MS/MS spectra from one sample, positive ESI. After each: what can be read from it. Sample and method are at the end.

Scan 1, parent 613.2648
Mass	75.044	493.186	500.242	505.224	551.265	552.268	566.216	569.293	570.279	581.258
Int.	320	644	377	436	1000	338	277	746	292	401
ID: Likely formula C34H36N4O7 ([M+H]+, ion C34H37N4O7+). This scan alone may not settle the call. Confidence 0.72. Retention time: 21.0 min.
Peak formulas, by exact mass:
  m/z 551.265 C33H35N4O4+
  m/z 493.186 C29H25N4O4+
  m/z 75.044 C3H7O2+

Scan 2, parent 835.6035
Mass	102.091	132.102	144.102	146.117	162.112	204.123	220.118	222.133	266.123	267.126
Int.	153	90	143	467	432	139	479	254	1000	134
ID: By mass alone: 162.112 C7H16NO3+, 146.117 C7H16NO2+, 144.102 C7H14NO2+, 132.102 C6H14NO2+, 102.091 C5H12NO+. No formula scored well. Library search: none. Retention time: 21.0 min.

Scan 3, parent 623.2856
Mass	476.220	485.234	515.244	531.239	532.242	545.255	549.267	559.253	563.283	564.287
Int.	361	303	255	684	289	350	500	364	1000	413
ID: Likely formula C36H38N4O6 ([M+H]+, ion C36H39N4O6+). Class: Tetrapyrroles and derivatives. Confidence 0.76. Retention time: 21.2 min.
Peak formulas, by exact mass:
  m/z 545.255 C34H33N4O3+
  m/z 531.239 C33H31N4O3+
  m/z 485.234 C32H29N4O+

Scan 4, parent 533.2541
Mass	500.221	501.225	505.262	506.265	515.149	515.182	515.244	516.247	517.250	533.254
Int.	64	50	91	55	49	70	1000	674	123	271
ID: Likely formula C33H32N4O3 ([M+H]+, ion C33H33N4O3+). This scan alone may not settle the call. Confidence 0.75. Retention time: 21.3 min.
Peak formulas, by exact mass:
  m/z 533.254 C33H33N4O3+ precursor
  m/z 515.244 C33H31N4O2+

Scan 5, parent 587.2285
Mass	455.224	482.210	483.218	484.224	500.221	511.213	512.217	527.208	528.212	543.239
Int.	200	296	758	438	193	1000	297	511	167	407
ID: Best ion formula, uncertain: C35H31N4O5+. This scan alone may not settle the call. Confidence 0.73. Retention time: 21.3 min.
Peak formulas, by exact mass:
  m/z 543.239 C34H31N4O3+
  m/z 527.208 C33H27N4O3+
  m/z 511.213 C33H27N4O2+
  m/z 455.224 C31H27N4+
Structure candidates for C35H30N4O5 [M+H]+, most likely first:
  C=CC1=C(C)c2cc3[nH]c(c(C=CC(=O)O)c3C)c3c4nc(cc5[nH]c(cc1n2)c(C)c5C=C)C(C)=C4C(=O)C3C(=O)OC: 0.27
  not listed: 0.73

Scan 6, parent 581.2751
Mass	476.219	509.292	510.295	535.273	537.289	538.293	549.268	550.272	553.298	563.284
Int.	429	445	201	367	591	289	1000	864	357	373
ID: Best ion formula, uncertain: C34H37N4O5+. This scan alone may not settle the call. Retention time: 21.4 min.

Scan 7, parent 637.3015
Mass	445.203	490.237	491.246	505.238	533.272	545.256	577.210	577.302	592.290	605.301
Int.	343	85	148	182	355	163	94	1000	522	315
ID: The ion is C37H41N4O6+. This scan alone may not settle the call. Retention time: 21.4 min.

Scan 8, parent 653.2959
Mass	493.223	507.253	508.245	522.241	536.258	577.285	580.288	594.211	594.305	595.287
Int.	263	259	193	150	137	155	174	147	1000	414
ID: Best ion formula, uncertain: C37H41N4O7+. This scan alone may not settle the call. Retention time: 21.6 min.

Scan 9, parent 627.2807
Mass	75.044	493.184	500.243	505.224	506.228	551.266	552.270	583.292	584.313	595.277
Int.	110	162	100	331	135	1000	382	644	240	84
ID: Neutral losses: CO2 to 583.292. By mass alone: 75.044 C3H7O2+. No formula scored well. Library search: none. Retention time: 21.8 min.

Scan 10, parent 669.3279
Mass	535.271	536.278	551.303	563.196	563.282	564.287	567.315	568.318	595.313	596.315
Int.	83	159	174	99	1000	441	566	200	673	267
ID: The ion is C38H45N4O7+. This scan alone may not settle the call. Retention time: 21.9 min.

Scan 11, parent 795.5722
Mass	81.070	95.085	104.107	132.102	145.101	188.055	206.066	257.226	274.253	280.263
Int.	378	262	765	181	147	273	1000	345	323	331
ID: By mass alone: 145.101 C11H13+, 132.102 C6H14NO2+, 104.107 C5H14NO+, 95.085 C7H11+, 81.070 C6H9+. No formula scored well. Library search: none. Retention time: 22.1 min.

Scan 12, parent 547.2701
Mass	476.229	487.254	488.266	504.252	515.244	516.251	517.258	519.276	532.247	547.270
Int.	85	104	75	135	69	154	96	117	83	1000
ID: Best ion formula, uncertain: C34H35N4O3+. Retention time: 22.1 min.

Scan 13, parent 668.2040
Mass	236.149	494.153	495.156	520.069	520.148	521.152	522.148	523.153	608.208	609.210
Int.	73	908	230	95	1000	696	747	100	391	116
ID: Candidate ion formulas, none certain: C34H33F3N3O6S+, score 0.30. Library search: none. Retention time: 22.2 min.

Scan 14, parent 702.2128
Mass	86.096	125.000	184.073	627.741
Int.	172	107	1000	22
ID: Reads as siloxane background ion. This scan alone may not settle the call. Confidence 0.93. Retention time: 22.3 min.

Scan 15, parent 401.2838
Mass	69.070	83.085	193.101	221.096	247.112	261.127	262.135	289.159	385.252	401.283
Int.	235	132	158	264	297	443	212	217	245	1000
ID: Candidate ion formulas, none certain: C29H37O+, score 0.88. Under C29H37O+: fragments: 385.252 C28H33O+, 289.159 C21H21O+, 261.127 C19H17O+, 247.112 C18H15O+, 221.096 C16H13O+, 193.101 C15H13+, 83.085 C6H11+, 69.070 C5H9+. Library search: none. Retention time: 22.3 min.

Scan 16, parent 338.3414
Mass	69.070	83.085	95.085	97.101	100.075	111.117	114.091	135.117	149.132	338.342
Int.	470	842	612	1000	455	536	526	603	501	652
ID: Likely formula C22H43NO ([M+H]+, ion C22H44NO+). Class: Fatty Acyls. Confidence 0.97. Retention time: 22.3 min.
Peak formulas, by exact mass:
  m/z 338.342 C22H44NO+ precursor
  m/z 149.132 C11H17+
  m/z 135.117 C10H15+
  m/z 114.091 C6H12NO+
  m/z 111.117 C8H15+
  m/z 100.075 C5H10NO+
  m/z 97.101 C7H13+
  m/z 95.085 C7H11+
  m/z 83.085 C6H11+
  m/z 69.070 C5H9+

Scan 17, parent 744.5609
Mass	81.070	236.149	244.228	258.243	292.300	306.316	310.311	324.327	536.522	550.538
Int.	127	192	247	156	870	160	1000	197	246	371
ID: Best ion formula, uncertain: C41H78NO10+. Confidence 0.63. Retention time: 22.4 min.
Peak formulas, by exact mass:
  m/z 324.327 C21H42NO+
  m/z 310.311 C20H40NO+
  m/z 306.316 C21H40N+
  m/z 292.300 C20H38N+
  m/z 258.243 C15H32NO2+
  m/z 244.228 C14H30NO2+
  m/z 236.149 C10H22NO5+
  m/z 81.070 C6H9+

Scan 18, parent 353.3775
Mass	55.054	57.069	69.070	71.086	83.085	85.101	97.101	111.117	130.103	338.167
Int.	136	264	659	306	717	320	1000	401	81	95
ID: A weak lead: FOH 24:1, C24H48O, [M+H]+. Confidence 0.56. Retention time: 22.4 min.
Peak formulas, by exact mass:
  m/z 111.117 C8H15+
  m/z 97.101 C7H13+
  m/z 85.101 C6H13+
  m/z 83.085 C6H11+
  m/z 71.086 C5H11+
  m/z 69.070 C5H9+
  m/z 57.069 C4H9+
  m/z 55.054 C4H7+

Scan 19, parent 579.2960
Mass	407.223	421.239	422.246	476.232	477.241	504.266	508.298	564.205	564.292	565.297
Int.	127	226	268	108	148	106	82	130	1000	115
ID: The ion is C35H39N4O4+. This scan alone may not settle the call. Much of the strong signal is not assigned to this ion. Retention time: 22.5 min.

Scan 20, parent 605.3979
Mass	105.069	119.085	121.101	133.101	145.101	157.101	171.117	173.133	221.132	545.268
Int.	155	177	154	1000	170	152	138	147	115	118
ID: Best ion formula, uncertain: C42H53O3+. Confidence 0.77. Retention time: 22.5 min.
Peak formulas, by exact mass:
  m/z 221.132 C17H17+
  m/z 173.133 C13H17+
  m/z 171.117 C13H15+
  m/z 157.101 C12H13+
  m/z 145.101 C11H13+
  m/z 133.101 C10H13+
  m/z 121.101 C9H13+
  m/z 119.085 C9H11+
  m/z 105.069 C8H9+

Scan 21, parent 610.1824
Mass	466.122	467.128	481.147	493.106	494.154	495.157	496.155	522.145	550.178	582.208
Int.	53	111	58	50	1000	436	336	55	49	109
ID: Reads as siloxane background ion. This scan alone may not settle the call. Confidence 0.93. Retention time: 22.6 min.

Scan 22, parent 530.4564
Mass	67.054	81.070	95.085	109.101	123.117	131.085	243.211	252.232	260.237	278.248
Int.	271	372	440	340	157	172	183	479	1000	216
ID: Likely formula C34H59NO3 ([M+H]+, ion C34H60NO3+). Class: Fatty Acyls. Confidence 0.82. Retention time: 22.6 min.
Peak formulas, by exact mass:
  m/z 278.248 C18H32NO+
  m/z 260.237 C18H30N+
  m/z 252.232 C16H30NO+
  m/z 243.211 C18H27+
  m/z 131.085 C10H11+
  m/z 123.117 C9H15+
  m/z 109.101 C8H13+
  m/z 95.085 C7H11+
  m/z 81.070 C6H9+
  m/z 67.054 C5H7+

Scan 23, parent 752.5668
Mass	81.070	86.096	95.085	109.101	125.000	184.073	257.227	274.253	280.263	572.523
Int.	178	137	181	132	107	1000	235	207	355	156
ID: By mass alone: 109.101 C8H13+, 95.085 C7H11+, 86.096 C5H12N+, 81.070 C6H9+. No formula scored well. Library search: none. Retention time: 22.6 min.

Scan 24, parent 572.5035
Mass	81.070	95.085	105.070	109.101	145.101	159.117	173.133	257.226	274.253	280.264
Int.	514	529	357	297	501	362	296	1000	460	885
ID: Best ion formula, uncertain: C37H66NO3+. Confidence 0.78. Retention time: 22.6 min.
Peak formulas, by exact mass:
  m/z 280.264 C18H34NO+
  m/z 274.253 C19H32N+
  m/z 257.226 C19H29+
  m/z 173.133 C13H17+
  m/z 159.117 C12H15+
  m/z 145.101 C11H13+
  m/z 109.101 C8H13+
  m/z 105.070 C8H9+
  m/z 95.085 C7H11+
  m/z 81.070 C6H9+

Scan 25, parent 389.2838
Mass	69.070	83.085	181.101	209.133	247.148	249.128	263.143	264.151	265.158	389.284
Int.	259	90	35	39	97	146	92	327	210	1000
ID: Candidate ion formulas, none certain: C28H37O+, score 0.89. Under C28H37O+: fragments: 265.158 C19H21O+, 263.143 C19H19O+, 249.128 C18H17O+, 247.148 C19H19+, 209.133 C16H17+, 181.101 C14H13+, 83.085 C6H11+, 69.070 C5H9+. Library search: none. Retention time: 22.7 min.

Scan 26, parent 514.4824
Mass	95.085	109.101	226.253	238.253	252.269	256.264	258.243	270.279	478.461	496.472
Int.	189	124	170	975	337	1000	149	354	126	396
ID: A weak lead: Cer 31:0;O3, C31H63NO4, [M+H]+. Confidence 0.61. Retention time: 22.7 min.
Peak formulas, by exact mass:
  m/z 496.472 C31H62NO3+
  m/z 478.461 C31H60NO2+
  m/z 270.279 C17H36NO+
  m/z 258.243 C15H32NO2+
  m/z 256.264 C16H34NO+
  m/z 252.269 C17H34N+
  m/z 238.253 C16H32N+
  m/z 226.253 C15H32N+
  m/z 109.101 C8H13+
  m/z 95.085 C7H11+

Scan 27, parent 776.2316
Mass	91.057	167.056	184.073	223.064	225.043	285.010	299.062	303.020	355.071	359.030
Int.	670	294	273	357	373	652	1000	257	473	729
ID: Reads as siloxane background ion. Confidence 0.95. Retention time: 22.8 min.

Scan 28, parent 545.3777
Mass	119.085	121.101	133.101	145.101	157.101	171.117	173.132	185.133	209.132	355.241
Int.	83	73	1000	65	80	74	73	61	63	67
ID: Likely formula C40H48O ([M+H]+, ion C40H49O+). Class: Prenol lipids. Confidence 0.74. Retention time: 22.9 min.
Peak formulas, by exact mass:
  m/z 355.241 C27H31+
  m/z 209.132 C16H17+
  m/z 185.133 C14H17+
  m/z 173.132 C13H17+
  m/z 171.117 C13H15+
  m/z 157.101 C12H13+
  m/z 145.101 C11H13+
  m/z 133.101 C10H13+
  m/z 121.101 C9H13+
  m/z 119.085 C9H11+

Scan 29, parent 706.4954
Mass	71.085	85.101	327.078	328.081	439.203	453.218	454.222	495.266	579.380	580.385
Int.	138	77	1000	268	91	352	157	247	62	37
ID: By mass alone: 85.101 C6H13+, 71.085 C5H11+. No formula scored well. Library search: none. Retention time: 23.0 min.

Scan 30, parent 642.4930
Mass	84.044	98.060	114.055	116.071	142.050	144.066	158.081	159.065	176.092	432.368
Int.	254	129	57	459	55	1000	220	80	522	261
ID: Best ion formula, uncertain: C36H68NO8+. Confidence 0.51. Retention time: 23.0 min.
Peak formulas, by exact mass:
  m/z 432.368 C24H50NO5+
  m/z 176.092 C7H14NO4+
  m/z 159.065 C7H11O4+
  m/z 158.081 C7H12NO3+

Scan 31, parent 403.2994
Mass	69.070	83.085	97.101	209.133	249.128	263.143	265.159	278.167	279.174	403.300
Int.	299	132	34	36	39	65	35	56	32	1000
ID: Candidate ion formulas, none certain: C29H39O+, score 0.89. Under C29H39O+: assigned ions: 279.174 C20H23O+, 265.159 C19H21O+, 263.143 C19H19O+, 249.128 C18H17O+, 209.133 C16H17+, 97.101 C7H13+, 83.085 C6H11+, 69.070 C5H9+. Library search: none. Retention time: 23.0 min.

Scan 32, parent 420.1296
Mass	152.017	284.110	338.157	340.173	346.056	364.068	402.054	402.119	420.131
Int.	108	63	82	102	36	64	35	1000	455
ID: Likely formula C21H25NO4S2 ([M+H]+, ion C21H26NO4S2+). Confidence 0.77. Retention time: 23.0 min.
Peak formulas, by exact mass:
  m/z 420.131 C21H26NO4S2+ precursor
  m/z 402.119 C21H24NO3S2+
  m/z 340.173 C21H26NOS+
  m/z 338.157 C21H24NOS+
  m/z 284.110 C17H18NOS+
  m/z 152.017 C7H6NOS+

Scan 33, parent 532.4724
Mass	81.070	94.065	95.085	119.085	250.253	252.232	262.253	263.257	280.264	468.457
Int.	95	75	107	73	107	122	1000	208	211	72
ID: A weak lead: Cer 34:4;O2, C34H61NO3, [M+H]+. Confidence 0.57. Retention time: 23.0 min.
Peak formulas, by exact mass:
  m/z 468.457 C33H58N+
  m/z 280.264 C18H34NO+
  m/z 262.253 C18H32N+
  m/z 252.232 C16H30NO+
  m/z 250.253 C17H32N+
  m/z 119.085 C9H11+
  m/z 95.085 C7H11+
  m/z 94.065 C6H8N+
  m/z 81.070 C6H9+

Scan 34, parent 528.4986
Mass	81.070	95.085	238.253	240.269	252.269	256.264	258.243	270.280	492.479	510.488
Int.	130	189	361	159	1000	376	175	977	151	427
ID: Likely formula C32H65NO4 ([M+H]+, ion C32H66NO4+). Class: Sphingolipids. Confidence 0.99. Retention time: 23.1 min.
Peak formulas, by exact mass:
  m/z 510.488 C32H64NO3+
  m/z 492.479 C32H62NO2+
  m/z 270.280 C17H36NO+
  m/z 258.243 C15H32NO2+
  m/z 256.264 C16H34NO+
  m/z 252.269 C17H34N+
  m/z 240.269 C16H34N+
  m/z 238.253 C16H32N+
  m/z 95.085 C7H11+
  m/z 81.070 C6H9+

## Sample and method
Source given for the study: environmental samples
Instrument: Q Exactive
Preparation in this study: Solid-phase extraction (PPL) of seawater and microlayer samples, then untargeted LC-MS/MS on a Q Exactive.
This injection: extract: solid-phase extraction (PPL); setting: seaspray mesocosm; material: total organic matter
Project: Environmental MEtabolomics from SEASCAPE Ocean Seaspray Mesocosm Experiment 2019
